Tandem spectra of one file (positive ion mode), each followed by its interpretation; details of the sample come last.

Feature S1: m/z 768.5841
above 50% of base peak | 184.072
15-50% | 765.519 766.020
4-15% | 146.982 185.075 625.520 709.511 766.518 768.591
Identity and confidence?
Best ion formula, uncertain: C44H81NO7P+. The selected precursor is its M+2 isotope peak. Confidence 0.54. tR 527 s.

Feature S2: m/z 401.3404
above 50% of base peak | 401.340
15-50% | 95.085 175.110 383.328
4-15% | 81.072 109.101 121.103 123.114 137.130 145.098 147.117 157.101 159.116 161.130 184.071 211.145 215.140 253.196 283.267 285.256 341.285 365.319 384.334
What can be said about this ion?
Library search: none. No confident formula. Losses from the precursor: H2O to 383.328, 2 H2O to 365.319. Small ions: 159.116 C12H15+, 157.101 C12H13+, 147.117 C11H15+, 109.101 C8H13+, 95.085 C7H11+. tR 530 s.

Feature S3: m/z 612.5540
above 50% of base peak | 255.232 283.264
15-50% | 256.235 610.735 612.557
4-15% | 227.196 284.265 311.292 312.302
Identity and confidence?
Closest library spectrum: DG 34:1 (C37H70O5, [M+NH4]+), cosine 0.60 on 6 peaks; too weak to name it. Tentative formulas, best first: C37H74NO5+ (score 0.36, explains 61%). tR 530 s.

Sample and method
Organism or sample type: Mus musculus
MS platform: impact
Preparation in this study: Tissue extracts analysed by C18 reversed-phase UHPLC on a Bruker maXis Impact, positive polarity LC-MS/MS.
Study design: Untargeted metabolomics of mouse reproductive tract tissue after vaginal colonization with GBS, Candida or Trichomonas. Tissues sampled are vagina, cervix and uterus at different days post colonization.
Sample: method: C18 RP-UHPLC positive maXis Impact; material: uterus
MassIVE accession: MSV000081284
